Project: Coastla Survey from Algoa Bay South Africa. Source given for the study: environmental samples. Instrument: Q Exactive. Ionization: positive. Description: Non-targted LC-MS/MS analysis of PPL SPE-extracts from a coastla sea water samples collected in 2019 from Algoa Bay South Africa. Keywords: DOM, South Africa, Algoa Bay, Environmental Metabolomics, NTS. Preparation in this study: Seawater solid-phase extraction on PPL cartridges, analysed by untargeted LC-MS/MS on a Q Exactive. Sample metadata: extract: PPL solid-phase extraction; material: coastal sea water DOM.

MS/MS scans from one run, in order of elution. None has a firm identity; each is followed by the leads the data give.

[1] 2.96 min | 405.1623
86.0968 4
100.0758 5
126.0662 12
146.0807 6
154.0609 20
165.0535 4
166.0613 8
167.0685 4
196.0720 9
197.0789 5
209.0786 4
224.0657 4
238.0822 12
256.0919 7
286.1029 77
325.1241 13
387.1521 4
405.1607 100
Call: Formula candidates: C16H21N8O5+ (78% of fragment height). Small ions: 126.0662 C5H8N3O+, 100.0758 C5H10NO+, 86.0968 C5H12N+.

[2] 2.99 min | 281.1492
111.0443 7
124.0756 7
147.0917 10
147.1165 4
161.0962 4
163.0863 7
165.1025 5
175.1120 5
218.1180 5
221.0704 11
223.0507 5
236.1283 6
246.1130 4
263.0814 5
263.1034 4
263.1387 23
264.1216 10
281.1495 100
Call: Best ion formula, uncertain: C14H21N2O4+.
Peak assignments: 111.0443 = C6H7O2+; 124.0756 = C7H10NO+; 147.0917 = C9H11N2+; 147.1165 = C11H15+; 161.0962 = C11H13O+; 163.0863 = C9H11N2O+; 165.1025 = C9H13N2O+; 175.1120 = C12H15O+; 218.1180 = C13H16NO2+; 236.1283 = C13H18NO3+; 246.1130 = C14H16NO3+; 263.1387 = C14H19N2O3+; 281.1495 = C14H21N2O4+ (precursor)

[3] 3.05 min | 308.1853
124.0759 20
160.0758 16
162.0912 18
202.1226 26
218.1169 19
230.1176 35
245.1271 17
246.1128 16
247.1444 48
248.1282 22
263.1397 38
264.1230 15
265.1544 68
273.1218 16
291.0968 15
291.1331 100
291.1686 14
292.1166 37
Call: Best ion formula, uncertain: C17H26NO4+. This scan alone may not settle the call. Some main peaks are unassigned, so the spectrum may be mixed.

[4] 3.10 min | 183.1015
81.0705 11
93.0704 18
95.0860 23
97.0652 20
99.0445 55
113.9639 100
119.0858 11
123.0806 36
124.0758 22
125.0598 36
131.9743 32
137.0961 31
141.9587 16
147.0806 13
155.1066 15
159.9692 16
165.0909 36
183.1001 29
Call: Ion C10H15O3+, likely [M+H]+ of C10H14O3; structure open.
Peak assignments: 81.0705 = C6H9+; 93.0704 = C7H9+; 95.0860 = C7H11+; 97.0652 = C6H9O+; 99.0445 = C5H7O2+; 119.0858 = C9H11+; 123.0806 = C8H11O+; 125.0598 = C7H9O2+; 137.0961 = C9H13O+; 147.0806 = C10H11O+; 155.1066 = C9H15O2+; 165.0909 = C10H13O2+; 183.1001 = C10H15O3+ (precursor)

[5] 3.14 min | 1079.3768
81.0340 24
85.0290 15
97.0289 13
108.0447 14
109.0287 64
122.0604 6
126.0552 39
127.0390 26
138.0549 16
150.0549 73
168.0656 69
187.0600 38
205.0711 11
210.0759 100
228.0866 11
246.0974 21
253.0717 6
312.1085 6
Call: Small ions: 168.0656 C8H10NO3+, 150.0549 C8H8NO2+, 138.0549 C7H8NO2+, 127.0390 C6H7O3+, 126.0552 C6H8NO2+, 122.0604 C7H8NO+, 109.0287 C6H5O2+, 108.0447 C6H6NO+, 97.0289 C5H5O2+, 85.0290 C4H5O2+, 81.0340 C5H5O+.

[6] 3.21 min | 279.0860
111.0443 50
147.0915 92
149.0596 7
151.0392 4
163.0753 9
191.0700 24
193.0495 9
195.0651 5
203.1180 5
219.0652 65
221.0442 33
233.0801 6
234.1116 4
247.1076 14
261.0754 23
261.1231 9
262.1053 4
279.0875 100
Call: Best ion formula, uncertain: C14H15O6+.
Peak assignments: 111.0443 = C6H7O2+; 149.0596 = C9H9O2+; 151.0392 = C8H7O3+; 163.0753 = C10H11O2+; 191.0700 = C11H11O3+; 193.0495 = C10H9O4+; 195.0651 = C10H11O4+; 219.0652 = C12H11O4+; 221.0442 = C11H9O5+; 261.0754 = C14H13O5+; 279.0875 = C14H15O6+ (precursor)

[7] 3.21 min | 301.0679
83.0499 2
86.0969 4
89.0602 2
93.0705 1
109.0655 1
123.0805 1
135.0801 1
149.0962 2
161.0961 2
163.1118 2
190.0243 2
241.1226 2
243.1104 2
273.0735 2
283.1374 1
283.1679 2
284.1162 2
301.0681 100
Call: Losses from the precursor: CO to 273.0735. Small ions: 161.0961 C11H13O+, 149.0962 C10H13O+, 123.0805 C8H11O+, 109.0655 C7H9O+, 93.0705 C7H9+, 89.0602 C4H9O2+, 86.0969 C5H12N+.

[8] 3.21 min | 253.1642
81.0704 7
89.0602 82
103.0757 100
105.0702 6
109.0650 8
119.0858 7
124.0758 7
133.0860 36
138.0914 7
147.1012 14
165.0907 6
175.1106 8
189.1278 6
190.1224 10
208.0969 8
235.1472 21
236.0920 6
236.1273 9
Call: Formula candidates: C11H25O6+ (52% of fragment height). If right, neutral C11H24O6, [M+H]+. Assuming C11H25O6+: main product ions: 165.0907 C10H13O2+, 147.1012 C7H15O3+, 133.0860 C6H13O3+, 119.0858 C9H11+, 109.0650 C7H9O+, 105.0702 C8H9+, 103.0757 C5H11O2+, 89.0602 C4H9O2+, 81.0704 C6H9+.

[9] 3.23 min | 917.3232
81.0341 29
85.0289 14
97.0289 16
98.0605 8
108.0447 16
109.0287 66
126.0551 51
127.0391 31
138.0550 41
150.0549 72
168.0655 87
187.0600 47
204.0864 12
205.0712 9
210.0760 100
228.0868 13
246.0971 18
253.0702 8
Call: Ion C36H57N2O25+, likely [M+H]+ of C36H56N2O25; structure open.
Peak assignments: 81.0341 = C5H5O+; 85.0289 = C4H5O2+; 97.0289 = C5H5O2+; 98.0605 = C5H8NO+; 108.0447 = C6H6NO+; 109.0287 = C6H5O2+; 126.0551 = C6H8NO2+; 127.0391 = C6H7O3+; 138.0550 = C7H8NO2+; 150.0549 = C8H8NO2+; 168.0655 = C8H10NO3+; 187.0600 = C8H11O5+; 204.0864 = C8H14NO5+; 205.0712 = C8H13O6+; 210.0760 = C10H12NO4+; 228.0868 = C10H14NO5+; 246.0971 = C10H16NO6+

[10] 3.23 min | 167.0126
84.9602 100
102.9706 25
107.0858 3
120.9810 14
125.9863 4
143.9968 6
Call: Likely inorganic or metal-containing ion.

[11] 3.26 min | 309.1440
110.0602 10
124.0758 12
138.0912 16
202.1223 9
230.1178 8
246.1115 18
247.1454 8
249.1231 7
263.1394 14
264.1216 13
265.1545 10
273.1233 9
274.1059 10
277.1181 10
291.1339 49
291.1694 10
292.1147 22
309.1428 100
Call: Losses from the precursor: H2O to 291.1339, CH4O to 277.1181, CO2 to 265.1545, CH2O2 to 263.1394. Small ions: 138.0912 C8H12NO+, 124.0758 C7H10NO+, 110.0602 C6H8NO+.

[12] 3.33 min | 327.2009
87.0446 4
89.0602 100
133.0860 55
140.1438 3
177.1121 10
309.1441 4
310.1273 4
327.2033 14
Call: Tentatively heptaethylene glycol, OCCOCCOCCOCCOCCOCCOCCO or a related isomer (C14H30O8, [M+H]+).
Candidates for C14H30O8 [M+H]+, with the chance of each: heptaethylene glycol, OCCOCCOCCOCCOCCOCCOCCO (0.14); none of these (0.86)
Peak assignments: 89.0602 = C4H9O2+; 133.0860 = C6H13O3+; 177.1121 = C8H17O4+; 327.2033 = C14H31O8+ (precursor)

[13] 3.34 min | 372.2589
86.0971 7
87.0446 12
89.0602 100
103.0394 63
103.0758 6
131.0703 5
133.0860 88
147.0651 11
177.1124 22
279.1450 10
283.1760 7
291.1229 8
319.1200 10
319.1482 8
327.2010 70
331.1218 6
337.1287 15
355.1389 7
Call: Ion C16H38NO8+, likely [M+NH4]+ of C16H34O8; structure open. Likely class: Organooxygen compounds.
Candidates for C16H34O8 [M+NH4]+, with the chance of each: CCOCCOCCOCCOCCOCCOCCOCCO (0.30); CCC(O)COCCOCCOCCOCCOCCOCCO (0.05); none of these (0.65)
Peak assignments: 87.0446 = C4H7O2+; 89.0602 = C4H9O2+; 103.0394 = C4H7O3+; 103.0758 = C5H11O2+; 131.0703 = C6H11O3+; 133.0860 = C6H13O3+; 147.0651 = C6H11O4+; 177.1124 = C8H17O4+; 283.1760 = C12H27O7+

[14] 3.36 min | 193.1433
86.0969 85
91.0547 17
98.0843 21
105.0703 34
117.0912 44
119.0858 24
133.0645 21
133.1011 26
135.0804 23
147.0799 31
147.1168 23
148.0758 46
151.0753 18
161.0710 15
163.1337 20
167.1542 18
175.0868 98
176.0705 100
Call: Losses from the precursor: CH2O to 163.1337. Small ions: 117.0912 C6H13O2+, 86.0969 C5H12N+.

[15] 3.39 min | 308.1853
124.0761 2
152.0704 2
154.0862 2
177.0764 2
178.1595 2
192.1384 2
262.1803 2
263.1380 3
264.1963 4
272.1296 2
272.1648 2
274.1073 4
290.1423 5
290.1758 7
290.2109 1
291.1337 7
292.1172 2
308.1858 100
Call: Ion C17H26NO4+, likely [M+H]+ of C17H25NO4; structure open. This scan alone may not settle the call.
Peak assignments: 124.0761 = C7H10NO+; 152.0704 = C8H10NO2+; 154.0862 = C8H12NO2+; 178.1595 = C12H20N+; 192.1384 = C12H18NO+; 262.1803 = C16H24NO2+; 264.1963 = C16H26NO2+; 272.1648 = C17H22NO2+; 290.1758 = C17H24NO3+; 308.1858 = C17H26NO4+ (precursor)

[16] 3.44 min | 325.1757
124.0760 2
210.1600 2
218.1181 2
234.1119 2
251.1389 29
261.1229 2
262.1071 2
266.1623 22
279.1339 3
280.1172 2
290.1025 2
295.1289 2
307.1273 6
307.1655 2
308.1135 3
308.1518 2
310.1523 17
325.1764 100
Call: Best ion formula, uncertain: C16H25N2O5+.
Peak assignments: 124.0760 = C7H10NO+; 218.1181 = C13H16NO2+; 251.1389 = C13H19N2O3+; 262.1071 = C14H16NO4+; 266.1623 = C14H22N2O3+•; 279.1339 = C14H19N2O4+; 295.1289 = C14H19N2O5+; 307.1655 = C16H23N2O4+; 310.1523 = C15H22N2O5+•; 325.1764 = C16H25N2O5+ (precursor)

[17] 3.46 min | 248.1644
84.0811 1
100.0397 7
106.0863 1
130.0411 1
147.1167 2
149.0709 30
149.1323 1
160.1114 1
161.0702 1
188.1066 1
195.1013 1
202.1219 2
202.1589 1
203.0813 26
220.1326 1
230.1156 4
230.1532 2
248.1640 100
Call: Best ion formula, uncertain: C15H22NO2+.

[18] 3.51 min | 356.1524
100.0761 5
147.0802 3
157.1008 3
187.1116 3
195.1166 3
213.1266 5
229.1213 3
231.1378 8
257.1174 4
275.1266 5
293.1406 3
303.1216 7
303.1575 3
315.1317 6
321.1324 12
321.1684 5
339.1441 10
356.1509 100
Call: Small ions: 100.0761 C5H10NO+.

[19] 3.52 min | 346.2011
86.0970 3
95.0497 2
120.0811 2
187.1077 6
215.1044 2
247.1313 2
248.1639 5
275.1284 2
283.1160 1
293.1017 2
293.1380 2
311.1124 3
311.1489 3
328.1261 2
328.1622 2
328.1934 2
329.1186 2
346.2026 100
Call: Small ions: 120.0811 C8H10N+, 95.0497 C6H7O+, 86.0970 C5H12N+.

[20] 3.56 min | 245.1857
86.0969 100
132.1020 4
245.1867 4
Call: Tentatively Leucylleucine, CC(C)CC(N)C(=O)NC(CC(C)C)C(=O)O or a related isomer (C12H24N2O3, [M+H]+). Likely class: Carboxylic acids and derivatives.
Candidates for C12H24N2O3 [M+H]+, with the chance of each: Leucylleucine, CC(C)CC(N)C(=O)NC(CC(C)C)C(=O)O (0.53); H-Leu-Ile-OH, CCC(C)C(NC(=O)C(N)CC(C)C)C(=O)O (0.07); H-Ile-Leu-OH, CCC(C)C(N)C(=O)NC(CC(C)C)C(=O)O (0.04); none of these (0.36)
Peak assignments: 86.0969 = C5H12N+; 245.1867 = C12H25N2O3+ (precursor)

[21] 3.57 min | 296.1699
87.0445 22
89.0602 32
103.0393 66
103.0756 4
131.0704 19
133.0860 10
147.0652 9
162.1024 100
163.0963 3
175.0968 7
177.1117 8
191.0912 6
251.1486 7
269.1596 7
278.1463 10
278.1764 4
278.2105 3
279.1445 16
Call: Ion formula C12H26NO7+; adduct and structure open.
Peak assignments: 87.0445 = C4H7O2+; 89.0602 = C4H9O2+; 103.0393 = C4H7O3+; 103.0756 = C5H11O2+; 131.0704 = C6H11O3+; 133.0860 = C6H13O3+; 147.0652 = C6H11O4+; 175.0968 = C8H15O4+; 177.1117 = C8H17O4+; 191.0912 = C8H15O5+; 251.1486 = C11H23O6+; 269.1596 = C11H25O7+; 279.1445 = C12H23O7+

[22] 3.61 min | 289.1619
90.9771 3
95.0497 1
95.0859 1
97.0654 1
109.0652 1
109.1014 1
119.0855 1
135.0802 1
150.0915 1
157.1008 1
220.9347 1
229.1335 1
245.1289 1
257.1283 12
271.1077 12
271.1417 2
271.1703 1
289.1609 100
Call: Small ions: 150.0915 C9H12NO+, 119.0855 C9H11+, 109.1014 C8H13+, 109.0652 C7H9O+, 97.0654 C6H9O+, 95.0859 C7H11+, 95.0497 C6H7O+.

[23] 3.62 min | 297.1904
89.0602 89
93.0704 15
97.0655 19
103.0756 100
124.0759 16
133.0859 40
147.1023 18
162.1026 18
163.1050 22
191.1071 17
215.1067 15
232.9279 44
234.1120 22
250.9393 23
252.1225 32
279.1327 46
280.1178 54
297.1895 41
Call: Small ions: 162.1026 C9H12N3+, 147.1023 C7H15O3+, 133.0859 C6H13O3+, 124.0759 C7H10NO+, 103.0756 C5H11O2+, 97.0655 C6H9O+, 93.0704 C7H9+, 89.0602 C4H9O2+.

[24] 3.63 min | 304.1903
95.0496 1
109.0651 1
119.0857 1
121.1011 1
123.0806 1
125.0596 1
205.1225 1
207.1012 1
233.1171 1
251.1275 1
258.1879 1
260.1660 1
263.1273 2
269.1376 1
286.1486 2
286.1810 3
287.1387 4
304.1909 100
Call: Best ion formula, uncertain: C18H26NO3+.
Peak assignments: 95.0496 = C6H7O+; 109.0651 = C7H9O+; 119.0857 = C9H11+; 121.1011 = C9H13+; 123.0806 = C8H11O+; 125.0596 = C7H9O2+; 205.1225 = C13H17O2+; 207.1012 = C12H15O3+; 233.1171 = C14H17O3+; 260.1660 = C16H22NO2+; 286.1810 = C18H24NO2+; 304.1909 = C18H26NO3+ (precursor)

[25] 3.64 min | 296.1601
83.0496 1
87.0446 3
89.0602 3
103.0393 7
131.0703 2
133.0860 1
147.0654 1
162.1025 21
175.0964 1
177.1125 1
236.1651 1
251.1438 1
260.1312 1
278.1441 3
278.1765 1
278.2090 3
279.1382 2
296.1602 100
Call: Best ion formula, uncertain: C14H22N3O4+.
Peak assignments: 83.0496 = C5H7O+; 87.0446 = C4H7O2+; 103.0393 = C4H7O3+; 131.0703 = C6H11O3+; 147.0654 = C6H11O4+; 162.1025 = C9H12N3+; 175.0964 = C8H15O4+; 296.1602 = C14H22N3O4+ (precursor)
